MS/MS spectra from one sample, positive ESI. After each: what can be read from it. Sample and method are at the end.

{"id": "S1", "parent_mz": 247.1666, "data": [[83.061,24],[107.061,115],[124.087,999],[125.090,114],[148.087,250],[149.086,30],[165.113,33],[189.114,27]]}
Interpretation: Ion formula probably C12H19N6+. Estimated probability 0.74. Eluted at 1.8 min.
Annotated peaks: m/z 107.061 C6H7N2+ | m/z 124.087 C6H10N3+ | m/z 148.087 C8H10N3+

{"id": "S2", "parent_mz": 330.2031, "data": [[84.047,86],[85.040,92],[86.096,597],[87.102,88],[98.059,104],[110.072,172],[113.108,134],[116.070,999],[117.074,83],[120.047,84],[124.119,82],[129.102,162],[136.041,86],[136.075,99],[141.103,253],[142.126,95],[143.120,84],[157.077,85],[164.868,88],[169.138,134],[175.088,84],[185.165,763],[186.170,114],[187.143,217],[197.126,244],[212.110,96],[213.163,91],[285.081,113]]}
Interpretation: C15H28N3O5+; most likely C15H27N3O5 as [M+H]+. No structure assigned. A better scan would help confirm this. Estimated probability 0.84. Eluted at 1.8 min.
Annotated peaks: m/z 85.040 C3H5N2O+ | m/z 86.096 C5H12N+ | m/z 98.059 C5H8NO+ | m/z 110.072 C5H8N3+ | m/z 113.108 C6H13N2+ | m/z 116.070 C5H10NO2+ | m/z 129.102 C6H13N2O+ | m/z 136.075 C8H10NO+ | m/z 141.103 C7H13N2O+ | m/z 157.077 C10H9N2+ | m/z 175.088 C10H11N2O+ | m/z 185.165 C10H21N2O+ | m/z 187.143 C9H19N2O2+ | m/z 212.110 C14H14NO+
Ranked candidates for C15H27N3O5 [M+H]+: Ile-Pro-Thr, CCC(C)C(N)C(=O)N1CCCC1C(=O)NC(C(=O)O)C(C)O: 0.30 | Leu-Pro-Thr, CC(C)CC(N)C(=O)N1CCCC1C(=O)NC(C(=O)O)C(C)O: 0.14 | none of these: 0.56

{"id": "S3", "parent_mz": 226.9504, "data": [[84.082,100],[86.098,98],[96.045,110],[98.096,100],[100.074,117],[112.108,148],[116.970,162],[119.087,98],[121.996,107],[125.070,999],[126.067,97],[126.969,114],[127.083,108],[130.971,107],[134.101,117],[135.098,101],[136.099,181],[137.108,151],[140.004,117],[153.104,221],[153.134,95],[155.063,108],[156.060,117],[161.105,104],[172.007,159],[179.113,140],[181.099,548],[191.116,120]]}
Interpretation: Likely inorganic or metal-containing ion. A better scan would help confirm this. Estimated probability 0.68. Eluted at 1.8 min.

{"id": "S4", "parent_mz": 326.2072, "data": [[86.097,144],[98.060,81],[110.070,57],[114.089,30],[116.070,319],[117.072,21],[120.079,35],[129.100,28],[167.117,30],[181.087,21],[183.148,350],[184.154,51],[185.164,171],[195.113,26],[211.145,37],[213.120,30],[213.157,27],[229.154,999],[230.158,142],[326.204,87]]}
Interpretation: Tentatively Pro-Pro-Ile, CCC(C)C(NC(=O)C1CCCN1C(=O)C1CCCN1)C(=O)O or a related isomer (C16H27N3O4, [M+H]+). Class: Polypeptides. Estimated probability 0.50. Eluted at 1.9 min.
Annotated peaks: m/z 86.097 C5H12N+ | m/z 98.060 C5H8NO+ | m/z 110.070 C5H8N3+ | m/z 116.070 C5H10NO2+ | m/z 183.148 C10H19N2O+ | m/z 185.164 C10H21N2O+ | m/z 229.154 C11H21N2O3+
Ranked candidates for C16H27N3O4 [M+H]+: Pro-Ile-Pro, CCC(C)C(NC(=O)C1CCCN1)C(=O)N1CCCC1C(=O)O: 0.20 | Pro-Pro-Ile, CCC(C)C(NC(=O)C1CCCN1C(=O)C1CCCN1)C(=O)O: 0.11 | Pro-Leu-Pro, CC(C)CC(NC(=O)C1CCCN1)C(=O)N1CCCC1C(=O)O: 0.08 | Pro-Pro-Leu, CC(C)CC(NC(=O)C1CCCN1C(=O)C1CCCN1)C(=O)O: 0.05 | none of these: 0.56

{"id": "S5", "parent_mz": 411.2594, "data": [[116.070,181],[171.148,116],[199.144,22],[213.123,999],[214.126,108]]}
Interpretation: [M+H]+ of C20H34N4O5; probably CC(C)C(N)C(=O)NC(C(=O)N1CCCC1C(=O)N1CCCC1C(=O)O)C(C)C or a near isomer. Class: Polypeptides. Estimated probability 0.78. Eluted at 1.9 min.
Annotated peaks: m/z 116.070 C5H10NO2+ | m/z 171.148 C9H19N2O+ | m/z 213.123 C10H17N2O3+
Ranked candidates for C20H34N4O5 [M+H]+: CC(C)C(N)C(=O)NC(C(=O)N1CCCC1C(=O)N1CCCC1C(=O)O)C(C)C: 0.78 | none of these: 0.22

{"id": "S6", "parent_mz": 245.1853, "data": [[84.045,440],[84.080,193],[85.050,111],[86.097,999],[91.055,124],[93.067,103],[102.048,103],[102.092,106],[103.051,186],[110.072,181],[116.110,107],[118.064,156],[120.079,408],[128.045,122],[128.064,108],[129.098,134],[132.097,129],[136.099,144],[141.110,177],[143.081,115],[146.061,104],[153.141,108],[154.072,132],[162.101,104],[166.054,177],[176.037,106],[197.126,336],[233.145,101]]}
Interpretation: Fragments with one fitting formula: 86.097 C5H12N+, 84.080 C5H10N+. Often a marker: 86.097 (leucine or isoleucine immonium), 84.080 (lysine or pipecolate immonium); isomers are possible. Ranked ion formulas (unconfirmed): C12H25N2O3+ (score 0.33, explains 56%). Eluted at 1.9 min.

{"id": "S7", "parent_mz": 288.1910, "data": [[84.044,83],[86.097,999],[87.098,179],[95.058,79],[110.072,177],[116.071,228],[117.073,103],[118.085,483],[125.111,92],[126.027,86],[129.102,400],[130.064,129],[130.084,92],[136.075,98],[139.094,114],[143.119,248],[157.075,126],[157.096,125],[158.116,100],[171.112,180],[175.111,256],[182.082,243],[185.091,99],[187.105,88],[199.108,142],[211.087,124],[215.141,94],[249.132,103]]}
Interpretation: C13H26N3O4+; most likely C13H25N3O4 as [M+H]+. No structure assigned. Class: Polypeptides. A better scan would help confirm this. Estimated probability 0.92. Eluted at 1.9 min.
Annotated peaks: m/z 84.044 C4H6NO+ | m/z 86.097 C5H12N+ | m/z 110.072 C5H8N3+ | m/z 116.071 C5H10NO2+ | m/z 118.085 C5H12NO2+ | m/z 129.102 C6H13N2O+ | m/z 130.064 C9H8N+ | m/z 136.075 C8H10NO+ | m/z 143.119 C7H15N2O+ | m/z 157.075 C10H9N2+ | m/z 157.096 C7H13N2O2+ | m/z 158.116 C8H16NO2+ | m/z 171.112 C8H15N2O2+ | m/z 185.091 C8H13N2O3+ | m/z 199.108 C9H15N2O3+ | m/z 215.141 C10H19N2O3+
Ranked candidates for C13H25N3O4 [M+H]+: Leu-Gly-Val, CC(C)CC(N)C(=O)NCC(=O)NC(C(=O)O)C(C)C: 0.25 | Ile-Gly-Val, CCC(C)C(N)C(=O)NCC(=O)NC(C(=O)O)C(C)C: 0.15 | none of these: 0.60

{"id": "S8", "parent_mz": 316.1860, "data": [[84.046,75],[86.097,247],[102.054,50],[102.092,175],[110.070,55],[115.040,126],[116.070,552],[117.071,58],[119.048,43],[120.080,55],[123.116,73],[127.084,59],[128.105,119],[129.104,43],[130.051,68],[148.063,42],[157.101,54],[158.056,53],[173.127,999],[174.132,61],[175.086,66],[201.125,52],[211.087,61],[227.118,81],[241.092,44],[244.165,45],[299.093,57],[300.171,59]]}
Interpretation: C14H26N3O5+; most likely C14H25N3O5 as [M+H]+. No structure assigned. A better scan would help confirm this. Estimated probability 0.88. Eluted at 1.9 min.
Annotated peaks: m/z 84.046 C4H6NO+ | m/z 86.097 C5H12N+ | m/z 102.054 C4H8NO2+ | m/z 102.092 C5H12NO+ | m/z 110.070 C5H8N3+ | m/z 115.040 C5H7O3+ | m/z 116.070 C5H10NO2+ | m/z 119.048 C8H7O+ | m/z 120.080 C8H10N+ | m/z 123.116 C9H15+ | m/z 129.104 C6H13N2O+ | m/z 130.051 C5H8NO3+ | m/z 157.101 C12H13+ | m/z 158.056 C5H8N3O3+ | m/z 173.127 C8H17N2O2+ | m/z 201.125 C9H17N2O3+ | m/z 227.118 C14H15N2O+ | m/z 244.165 C11H22N3O3+

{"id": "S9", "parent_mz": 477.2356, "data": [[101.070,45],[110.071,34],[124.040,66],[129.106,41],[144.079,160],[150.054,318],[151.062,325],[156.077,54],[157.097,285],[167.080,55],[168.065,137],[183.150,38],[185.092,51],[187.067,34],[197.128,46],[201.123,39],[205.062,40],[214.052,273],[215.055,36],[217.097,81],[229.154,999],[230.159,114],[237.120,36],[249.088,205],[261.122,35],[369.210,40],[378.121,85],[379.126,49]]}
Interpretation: C20H37N4O7S+; most likely C20H36N4O7S as [M+H]+. No structure assigned. Class: Polypeptides. Estimated probability 0.88. Eluted at 2.0 min.
Annotated peaks: m/z 101.070 C4H9N2O+ | m/z 124.040 C6H6NO2+ | m/z 144.079 C10H10N+ | m/z 150.054 C8H8NO2+ | m/z 156.077 C6H10N3O2+ | m/z 157.097 C7H13N2O2+ | m/z 167.080 C8H11N2O2+ | m/z 168.065 C8H10NO3+ | m/z 185.092 C8H13N2O3+ | m/z 197.128 C10H17N2O2+ | m/z 217.097 C12H13N2O2+ | m/z 229.154 C11H21N2O3+ | m/z 379.126 C13H23N4O7S+
Ranked candidates for C20H36N4O7S [M+H]+: CCC(C)C(NC(=O)C1CCCN1C(=O)C(CCS(C)=O)NC(=O)C(N)C(C)O)C(=O)O (in silico): 0.08 | CC(C)CC(NC(=O)C1CCCN1C(=O)C(CCS(C)=O)NC(=O)C(N)C(C)O)C(=O)O (in silico): 0.03 | none of these: 0.89

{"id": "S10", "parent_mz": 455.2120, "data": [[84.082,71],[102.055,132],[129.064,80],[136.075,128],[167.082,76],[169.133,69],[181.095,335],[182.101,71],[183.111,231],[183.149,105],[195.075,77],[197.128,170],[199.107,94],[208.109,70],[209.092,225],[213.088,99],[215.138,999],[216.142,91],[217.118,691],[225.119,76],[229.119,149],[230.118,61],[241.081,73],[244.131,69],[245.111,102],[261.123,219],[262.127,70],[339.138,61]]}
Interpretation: The ion is C20H31N4O8+. A better scan would help confirm this. Estimated probability 0.95. Eluted at 2.0 min.
Annotated peaks: m/z 84.082 C5H10N+ | m/z 102.055 C4H8NO2+ | m/z 136.075 C8H10NO+ | m/z 167.082 C8H11N2O2+ | m/z 169.133 C9H17N2O+ | m/z 183.111 C9H15N2O2+ | m/z 183.149 C10H19N2O+ | m/z 195.075 C9H11N2O3+ | m/z 197.128 C10H17N2O2+ | m/z 199.107 C9H15N2O3+ | m/z 208.109 C10H14N3O2+ | m/z 209.092 C10H13N2O3+ | m/z 213.088 C9H13N2O4+ | m/z 215.138 C10H19N2O3+ | m/z 217.118 C9H17N2O4+ | m/z 225.119 C6H17N4O5+ | m/z 229.119 C10H17N2O4+ | m/z 230.118 C14H16NO2+ | m/z 241.081 C10H13N2O5+ | m/z 261.123 C14H17N2O3+ | m/z 339.138 C19H19N2O4+

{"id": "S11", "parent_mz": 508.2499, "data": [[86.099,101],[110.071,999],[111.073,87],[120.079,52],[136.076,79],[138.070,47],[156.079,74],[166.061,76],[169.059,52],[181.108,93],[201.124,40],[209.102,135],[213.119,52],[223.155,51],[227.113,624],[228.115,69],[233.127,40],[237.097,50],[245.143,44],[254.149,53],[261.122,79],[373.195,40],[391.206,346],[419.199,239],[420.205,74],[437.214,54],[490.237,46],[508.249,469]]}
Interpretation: C22H34N7O7+; most likely C22H33N7O7 as [M+H]+. No structure assigned. Class: Polypeptides. Estimated probability 0.89. Eluted at 2.0 min.
Annotated peaks: m/z 110.071 C5H8N3+ | m/z 136.076 C8H10NO+ | m/z 166.061 C7H8N3O2+ | m/z 213.119 C5H17N4O5+ | m/z 437.214 C19H29N6O6+ | m/z 490.237 C22H32N7O6+ | m/z 508.249 precursor
Ranked candidates for C22H33N7O7 [M+H]+: CCC(C)C(NC(=O)CNC(=O)C1CCC(=O)N1)C(=O)NC(Cc1cnc[nH]1)C(=O)NC(C)C(=O)O (in silico): 0.21 | none of these: 0.79

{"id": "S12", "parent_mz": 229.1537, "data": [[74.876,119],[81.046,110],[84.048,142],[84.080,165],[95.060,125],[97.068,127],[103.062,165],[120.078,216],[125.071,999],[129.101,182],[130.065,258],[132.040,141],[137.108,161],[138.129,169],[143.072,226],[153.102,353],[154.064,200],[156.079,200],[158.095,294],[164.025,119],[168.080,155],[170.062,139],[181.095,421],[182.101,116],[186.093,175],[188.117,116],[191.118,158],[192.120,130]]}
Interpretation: Ion formula probably C11H21N2O3+. A better scan would help confirm this. Estimated probability 0.75. Eluted at 2.0 min.
Annotated peaks: m/z 81.046 C4H5N2+ | m/z 84.080 C5H10N+ | m/z 95.060 C5H7N2+ | m/z 125.071 C6H9N2O+ | m/z 129.101 C6H13N2O+ | m/z 130.065 C9H8N+ | m/z 137.108 C8H13N2+ | m/z 138.129 C9H16N+ | m/z 143.072 C7H11O3+ | m/z 153.102 C8H13N2O+ | m/z 158.095 C11H12N+ | m/z 181.095 C9H13N2O2+

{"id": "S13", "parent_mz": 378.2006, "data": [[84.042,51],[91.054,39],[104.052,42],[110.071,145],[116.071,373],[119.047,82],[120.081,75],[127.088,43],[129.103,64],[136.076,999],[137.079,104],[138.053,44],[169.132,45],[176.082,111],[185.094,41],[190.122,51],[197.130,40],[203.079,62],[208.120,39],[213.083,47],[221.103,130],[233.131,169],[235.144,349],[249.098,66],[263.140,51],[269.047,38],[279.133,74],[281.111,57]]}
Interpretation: C19H28N3O5+; most likely C19H27N3O5 as [M+H]+. No structure assigned. Class: Carboxylic acids and derivatives. Estimated probability 0.75. Eluted at 2.0 min.
Annotated peaks: m/z 110.071 C5H8N3+ | m/z 116.071 C5H10NO2+ | m/z 120.081 C8H10N+ | m/z 127.088 C6H11N2O+ | m/z 129.103 C6H13N2O+ | m/z 136.076 C8H10NO+ | m/z 169.132 C9H17N2O+ | m/z 176.082 C9H10N3O+ | m/z 185.094 C8H13N2O3+ | m/z 190.122 C12H16NO+ | m/z 235.144 C13H19N2O2+ | m/z 263.140 C14H19N2O3+ | m/z 279.133 C14H19N2O4+ | m/z 281.111 C13H17N2O5+
Ranked candidates for C19H27N3O5 [M+H]+: Tyr-Val-Pro, CC(C)C(NC(=O)C(N)Cc1ccc(O)cc1)C(=O)N1CCCC1C(=O)O: 0.20 | Val-Tyr-Pro, CC(C)C(N)C(=O)NC(Cc1ccc(O)cc1)C(=O)N1CCCC1C(=O)O: 0.18 | none of these: 0.62

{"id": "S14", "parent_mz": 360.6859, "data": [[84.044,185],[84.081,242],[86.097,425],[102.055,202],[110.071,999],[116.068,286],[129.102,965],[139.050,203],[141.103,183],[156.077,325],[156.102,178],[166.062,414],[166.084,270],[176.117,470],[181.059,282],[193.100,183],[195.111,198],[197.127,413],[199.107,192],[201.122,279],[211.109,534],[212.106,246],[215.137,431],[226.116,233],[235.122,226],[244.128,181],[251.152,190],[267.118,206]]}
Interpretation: Fragments with one fitting formula: 102.055 C4H8NO2+, 86.097 C5H12N+, 84.081 C5H10N+. Often a marker: 86.097 (leucine or isoleucine immonium), 84.081 (lysine or pipecolate immonium); isomers are possible. Eluted at 2.0 min.

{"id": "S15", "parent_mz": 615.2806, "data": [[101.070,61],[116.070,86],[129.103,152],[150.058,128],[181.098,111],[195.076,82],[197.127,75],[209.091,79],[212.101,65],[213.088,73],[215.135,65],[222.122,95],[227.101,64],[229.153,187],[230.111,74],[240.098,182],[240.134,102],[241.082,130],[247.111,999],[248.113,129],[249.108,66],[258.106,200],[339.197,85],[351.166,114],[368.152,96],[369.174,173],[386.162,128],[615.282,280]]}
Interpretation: C26H43N6O9S+; most likely C26H42N6O9S as [M+H]+. No structure assigned. Class: Polypeptides. A better scan would help confirm this. Estimated probability 0.87. Eluted at 2.1 min.
Annotated peaks: m/z 116.070 C5H10NO2+ | m/z 129.103 C6H13N2O+ | m/z 150.058 C5H12NO2S+ | m/z 181.098 C9H13N2O2+ | m/z 195.076 C9H11N2O3+ | m/z 209.091 C10H13N2O3+ | m/z 229.153 C11H21N2O3+ | m/z 240.098 C10H14N3O4+ | m/z 240.134 C11H18N3O3+ | m/z 615.282 precursor

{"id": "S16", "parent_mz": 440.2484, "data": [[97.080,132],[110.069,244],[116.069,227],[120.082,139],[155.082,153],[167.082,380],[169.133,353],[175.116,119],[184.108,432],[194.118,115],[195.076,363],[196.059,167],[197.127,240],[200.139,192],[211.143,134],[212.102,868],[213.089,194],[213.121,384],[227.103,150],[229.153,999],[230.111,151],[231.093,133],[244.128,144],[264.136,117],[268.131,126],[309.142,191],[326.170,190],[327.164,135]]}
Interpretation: C20H34N5O6+; most likely C20H33N5O6 as [M+H]+. No structure assigned. A better scan would help confirm this. Estimated probability 0.77. Eluted at 2.1 min.
Annotated peaks: m/z 120.082 C8H10N+ | m/z 155.082 C7H11N2O2+ | m/z 167.082 C8H11N2O2+ | m/z 169.133 C9H17N2O+ | m/z 184.108 C8H14N3O2+ | m/z 194.118 C11H16NO2+ | m/z 195.076 C9H11N2O3+ | m/z 200.139 C9H18N3O2+ | m/z 211.143 C11H19N2O2+ | m/z 212.102 C9H14N3O3+ | m/z 227.103 C10H15N2O4+ | m/z 229.153 C11H21N2O3+ | m/z 231.093 C16H11N2+ | m/z 309.142 C15H21N2O5+ | m/z 326.170 C15H24N3O5+ | m/z 327.164 C14H23N4O5+
Ranked candidates for C20H33N5O6 [M+H]+: CCC(C)C(NC(=O)C1CCCN1)C(=O)N1CCCC1C(=O)NC(CC(N)=O)C(=O)O (in silico): 0.09 | CC(C)CC(NC(=O)C1CCCN1)C(=O)N1CCCC1C(=O)NC(CC(N)=O)C(=O)O (in silico): 0.07 | none of these: 0.84

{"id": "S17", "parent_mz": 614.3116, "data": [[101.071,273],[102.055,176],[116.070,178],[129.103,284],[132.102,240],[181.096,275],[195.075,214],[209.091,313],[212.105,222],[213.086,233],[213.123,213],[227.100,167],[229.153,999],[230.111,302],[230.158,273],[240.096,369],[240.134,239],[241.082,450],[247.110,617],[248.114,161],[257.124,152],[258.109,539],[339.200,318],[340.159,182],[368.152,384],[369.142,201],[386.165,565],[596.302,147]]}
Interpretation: C26H44N7O10+; most likely C26H43N7O10 as [M+H]+. No structure assigned. Class: Polypeptides. Estimated probability 0.80. Eluted at 2.1 min.
Annotated peaks: m/z 101.071 C4H9N2O+ | m/z 102.055 C4H8NO2+ | m/z 116.070 C5H10NO2+ | m/z 129.103 C6H13N2O+ | m/z 132.102 C6H14NO2+ | m/z 181.096 C9H13N2O2+ | m/z 213.123 C10H17N2O3+ | m/z 229.153 C11H21N2O3+ | m/z 240.134 C11H18N3O3+ | m/z 369.142 C15H21N4O7+ | m/z 596.302 C26H42N7O9+

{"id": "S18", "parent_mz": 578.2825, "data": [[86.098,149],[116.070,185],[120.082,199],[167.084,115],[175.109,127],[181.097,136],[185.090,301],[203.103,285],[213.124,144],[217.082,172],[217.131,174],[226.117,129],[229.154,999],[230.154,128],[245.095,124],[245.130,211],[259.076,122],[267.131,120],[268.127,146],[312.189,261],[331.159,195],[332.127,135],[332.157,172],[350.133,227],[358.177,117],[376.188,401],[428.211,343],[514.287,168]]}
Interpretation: Ion formula probably C24H44N5O9S+. A better scan would help confirm this. Estimated probability 0.71. Eluted at 2.1 min.
Annotated peaks: m/z 86.098 C5H12N+ | m/z 116.070 C5H10NO2+ | m/z 175.109 C7H15N2O3+ | m/z 181.097 C9H13N2O2+ | m/z 203.103 C8H15N2O4+ | m/z 213.124 C10H17N2O3+ | m/z 217.082 C8H13N2O5+ | m/z 217.131 C8H17N4O3+ | m/z 229.154 C11H21N2O3+ | m/z 230.154 C15H20NO+ | m/z 267.131 C8H19N4O6+

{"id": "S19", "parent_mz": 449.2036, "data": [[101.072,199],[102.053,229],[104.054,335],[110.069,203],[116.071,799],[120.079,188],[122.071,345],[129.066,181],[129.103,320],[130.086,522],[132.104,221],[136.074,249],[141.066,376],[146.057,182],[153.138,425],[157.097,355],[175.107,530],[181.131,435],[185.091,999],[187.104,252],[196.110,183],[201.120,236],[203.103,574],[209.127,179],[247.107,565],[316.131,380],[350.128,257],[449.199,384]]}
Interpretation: C18H33N4O7S+; most likely C18H32N4O7S as [M+H]+. No structure assigned. Class: Carboxylic acids and derivatives. A better scan would help confirm this. Estimated probability 0.87. Eluted at 2.1 min.
Annotated peaks: m/z 101.072 C4H9N2O+ | m/z 104.054 C4H10NS+ | m/z 116.071 C5H10NO2+ | m/z 120.079 C8H10N+ | m/z 122.071 C6H8N3+ | m/z 129.066 C5H9N2O2+ | m/z 129.103 C6H13N2O+ | m/z 130.086 C6H12NO2+ | m/z 141.066 C6H9N2O2+ | m/z 146.057 C4H8N3O3+ | m/z 153.138 C9H17N2+ | m/z 157.097 C7H13N2O2+ | m/z 175.107 C7H15N2O3+ | m/z 181.131 C5H17N4O3+ | m/z 185.091 C8H13N2O3+ | m/z 203.103 C8H15N2O4+ | m/z 350.128 C14H24NO7S+
Ranked candidates for C18H32N4O7S [M+H]+: CSCCC(NC(=O)C(NC(=O)C(N)C(C)O)C(C)O)C(=O)N1CCCC1C(=O)O: 0.47 | none of these: 0.53

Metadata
Source given for the study: environmental samples
Instrument: maXis
Preparation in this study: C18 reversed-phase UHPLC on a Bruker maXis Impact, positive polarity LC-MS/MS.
Setting: cave
Material: bacterial isolate
Project: Cave Bacteria Metabolic Profiling
Tags: Cave Bacteria
